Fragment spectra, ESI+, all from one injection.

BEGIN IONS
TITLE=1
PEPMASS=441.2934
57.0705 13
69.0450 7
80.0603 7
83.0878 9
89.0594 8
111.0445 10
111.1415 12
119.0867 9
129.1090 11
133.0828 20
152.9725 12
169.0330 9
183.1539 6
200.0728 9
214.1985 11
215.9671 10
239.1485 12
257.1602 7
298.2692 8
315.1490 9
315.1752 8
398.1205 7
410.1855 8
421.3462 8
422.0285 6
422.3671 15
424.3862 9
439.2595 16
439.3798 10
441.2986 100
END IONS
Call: Tentative composition C26H42NaO4+. The call may need more than this one scan. RT = 1627 s

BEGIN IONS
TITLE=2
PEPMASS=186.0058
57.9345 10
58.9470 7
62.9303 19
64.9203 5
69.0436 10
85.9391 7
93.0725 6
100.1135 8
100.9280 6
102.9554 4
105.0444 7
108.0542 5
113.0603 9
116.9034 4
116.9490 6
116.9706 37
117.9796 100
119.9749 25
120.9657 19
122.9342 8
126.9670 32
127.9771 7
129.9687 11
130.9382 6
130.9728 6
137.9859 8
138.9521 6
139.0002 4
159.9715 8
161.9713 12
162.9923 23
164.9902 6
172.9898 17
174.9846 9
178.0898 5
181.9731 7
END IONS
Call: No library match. No confident formula. Small ions: 105.0444 C6H5N2+, 69.0436 C3H5N2+. RT = 1622 s

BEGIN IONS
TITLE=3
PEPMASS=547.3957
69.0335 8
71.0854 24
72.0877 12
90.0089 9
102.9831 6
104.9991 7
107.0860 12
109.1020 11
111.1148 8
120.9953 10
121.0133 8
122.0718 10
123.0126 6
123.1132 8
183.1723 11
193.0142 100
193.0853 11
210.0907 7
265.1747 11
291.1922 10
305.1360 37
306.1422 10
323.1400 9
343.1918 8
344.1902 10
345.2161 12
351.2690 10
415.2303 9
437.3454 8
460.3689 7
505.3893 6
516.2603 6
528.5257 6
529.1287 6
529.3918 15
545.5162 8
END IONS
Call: Ion C33H55O6+, likely [M+H]+ of C33H54O6; structure open. Likely class: Benzene and substituted derivatives. Estimated probability 0.79. RT = 1601 s.
Annotated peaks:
  529.3918 C33H53O5+ loss of H2O
  505.3893 C31H53O5+ loss of C2H2O
  305.1360 C17H21O5+
  193.0853 C11H13O3+
  193.0142 C9H5O5+
  122.0718 C8H10O+•
  121.0133 C3H5O5+
  109.1020 C8H13+
  107.0860 C8H11+
  71.0854 C5H11+
  69.0335 C4H5O+
Chance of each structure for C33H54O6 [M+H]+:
  Tris(2-ethylhexyl)trimellitate, CCCCC(CC)COC(=O)c1ccc(C(=O)OCC(CC)CCCC)c(C(=O)OCC(CC)CCCC)c1 0.24
  trioctyl benzene-1,2,4-tricarboxylate, CCCCCCCCOC(=O)c1ccc(C(=O)OCCCCCCCC)c(C(=O)OCCCCCCCC)c1 0.13
  something else 0.63

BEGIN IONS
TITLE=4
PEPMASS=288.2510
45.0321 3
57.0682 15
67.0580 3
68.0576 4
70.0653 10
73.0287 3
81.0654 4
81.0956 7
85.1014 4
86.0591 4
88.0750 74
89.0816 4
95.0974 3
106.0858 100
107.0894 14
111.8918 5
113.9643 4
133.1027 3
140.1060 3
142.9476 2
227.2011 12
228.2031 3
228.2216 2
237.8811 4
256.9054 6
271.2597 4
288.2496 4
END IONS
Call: [M+H]+ of C16H33NO3; a weak lead is Lauryl diethanolamide, CCCCCCCCCCCC(=O)N(CCO)CCO or something close to it. Likely class: Fatty Acyls. A better scan would help confirm this. Estimated probability 0.63. RT = 966 s.
Annotated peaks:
  288.2496 C16H34NO3+ precursor
  227.2011 C14H27O2+ loss of C2H7NO
  106.0858 C4H12NO2+
  88.0750 C4H10NO+
  85.1014 C6H13+
  70.0653 C4H8N+
Chance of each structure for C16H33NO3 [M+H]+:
  Lauryl diethanolamide, CCCCCCCCCCCC(=O)N(CCO)CCO 0.63
  something else 0.37

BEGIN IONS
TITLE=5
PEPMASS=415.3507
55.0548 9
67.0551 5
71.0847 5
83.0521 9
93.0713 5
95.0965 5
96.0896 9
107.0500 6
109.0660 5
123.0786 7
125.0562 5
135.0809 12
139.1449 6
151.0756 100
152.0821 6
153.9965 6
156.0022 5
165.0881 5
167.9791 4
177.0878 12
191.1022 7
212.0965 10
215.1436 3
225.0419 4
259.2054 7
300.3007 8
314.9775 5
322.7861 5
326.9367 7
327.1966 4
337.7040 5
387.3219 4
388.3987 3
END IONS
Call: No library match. Candidate ion formulas, none certain: C23H47N2O4+, score 0.23. Small ions: 135.0809 C9H11O+, 107.0500 C7H7O+, 71.0847 C5H11+, 67.0551 C5H7+, 55.0548 C4H7+. RT = 1378 s

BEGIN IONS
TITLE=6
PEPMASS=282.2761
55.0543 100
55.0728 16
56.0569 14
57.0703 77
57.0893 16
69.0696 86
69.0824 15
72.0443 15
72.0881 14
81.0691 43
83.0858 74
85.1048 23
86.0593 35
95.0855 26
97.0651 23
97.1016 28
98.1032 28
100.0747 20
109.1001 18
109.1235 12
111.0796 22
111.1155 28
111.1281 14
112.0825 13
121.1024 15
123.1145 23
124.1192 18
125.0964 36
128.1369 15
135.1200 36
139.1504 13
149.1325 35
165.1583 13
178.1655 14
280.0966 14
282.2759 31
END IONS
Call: Tentative composition C18H36NO+. Estimated probability 0.55. RT = 1461 s.
Annotated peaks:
  282.2759 C18H36NO+ precursor
  149.1325 C11H17+
  125.0964 C8H13O+
  111.1155 C8H15+
  111.0796 C7H11O+
  109.1001 C8H13+
  100.0747 C5H10NO+
  97.1016 C7H13+
  97.0651 C6H9O+
  95.0855 C7H11+
  86.0593 C4H8NO+
  83.0858 C6H11+
  81.0691 C6H9+
  72.0443 C3H6NO+
  69.0696 C5H9+
  57.0703 C4H9+
  55.0543 C4H7+

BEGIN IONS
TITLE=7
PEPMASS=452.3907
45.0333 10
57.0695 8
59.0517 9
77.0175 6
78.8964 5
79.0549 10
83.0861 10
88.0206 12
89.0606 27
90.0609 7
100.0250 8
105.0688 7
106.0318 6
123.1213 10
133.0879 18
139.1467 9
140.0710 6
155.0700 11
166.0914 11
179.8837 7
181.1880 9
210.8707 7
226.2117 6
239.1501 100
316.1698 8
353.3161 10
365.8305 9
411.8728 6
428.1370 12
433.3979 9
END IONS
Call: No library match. No confident formula. Small ions: 140.0710 C7H10NO2+, 139.1467 C10H19+, 89.0606 C4H9O2+, 83.0861 C6H11+, 79.0549 C6H7+, 57.0695 C4H9+, 45.0333 C2H5O+. Often a marker: 89.0606 (polyethylene glycol unit); isomers are possible. RT = 1620 s

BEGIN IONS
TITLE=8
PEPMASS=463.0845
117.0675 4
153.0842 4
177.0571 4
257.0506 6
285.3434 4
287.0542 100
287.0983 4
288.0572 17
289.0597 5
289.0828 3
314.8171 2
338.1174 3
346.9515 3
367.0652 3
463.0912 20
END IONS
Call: [M+H]+ of C21H18O12; a weak lead is Scutellarein-7-glucuronide, O=C(O)C1OC(Oc2cc3oc(-c4ccc(O)cc4)cc(=O)c3c(O)c2O)C(O)C(O)C1O or something close to it. Likely class: Flavonoids. A better scan would help confirm this. Estimated probability 0.55. RT = 264 s.
Annotated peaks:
  463.0912 C21H19O12+ precursor
  287.0542 C15H11O6+
Chance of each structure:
  Scutellarein-7-glucuronide, O=C(O)C1OC(Oc2cc3oc(-c4ccc(O)cc4)cc(=O)c3c(O)c2O)C(O)C(O)C1O as [M+H]+ 0.26
  O=C(O)C1OC(Oc2cc3c(O)cc(O)cc3[o+]c2-c2ccc(O)c(O)c2)C(O)C(O)C1O as [M]+ 0.12
  O=C(O)C1OC(Oc2cc(O)c3cc(O)c(-c4ccc(O)c(O)c4)[o+]c3c2)C(O)C(O)C1O as [M]+ 0.07
  O=C(O)C1OC(Oc2cc(-c3[o+]c4cc(O)cc(O)c4cc3O)ccc2O)C(O)C(O)C1O as [M]+ 0.05
  Luteolin 3'-o-glucuronide, O=C(O)C1OC(Oc2cc(-c3cc(=O)c4c(O)cc(O)cc4o3)ccc2O)C(O)C(O)C1O as [M+H]+ 0.03
  something else 0.47

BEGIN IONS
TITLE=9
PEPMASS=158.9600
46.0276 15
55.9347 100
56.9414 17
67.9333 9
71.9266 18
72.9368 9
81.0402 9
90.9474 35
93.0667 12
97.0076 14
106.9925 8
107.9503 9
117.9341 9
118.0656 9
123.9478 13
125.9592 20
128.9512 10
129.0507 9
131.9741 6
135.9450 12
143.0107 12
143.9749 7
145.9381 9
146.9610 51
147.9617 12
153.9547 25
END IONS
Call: Likely inorganic or metal-containing ion. Estimated probability 0.80. RT = 1083 s

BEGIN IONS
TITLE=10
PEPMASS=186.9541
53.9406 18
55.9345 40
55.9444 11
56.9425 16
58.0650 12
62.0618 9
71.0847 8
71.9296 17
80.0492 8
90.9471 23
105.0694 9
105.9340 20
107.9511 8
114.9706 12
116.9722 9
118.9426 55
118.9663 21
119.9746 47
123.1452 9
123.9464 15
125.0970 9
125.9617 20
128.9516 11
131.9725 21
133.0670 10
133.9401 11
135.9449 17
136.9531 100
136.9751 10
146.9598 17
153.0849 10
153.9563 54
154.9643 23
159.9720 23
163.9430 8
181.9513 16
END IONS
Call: Likely inorganic or metal-containing ion. A better scan would help confirm this. Estimated probability 0.67. RT = 1179 s

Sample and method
Species: Nepenthes x ventrata
Mass spectrometer: Bruker Daltonics maXis series
Run details: time: 72 h; method: diluted 1:10 injection, positive mode; material: pitcher tissue; treatment: untreated (no prey); extract: polar (methanol buffer)
Dataset: MetaboLights MTBLS1783 - GNPS Metabolomics Analysis Reveals Tissue-Specific Metabolite Compositions in Leaf Blade and Traps of Carnivorous Nepenthes Plants.
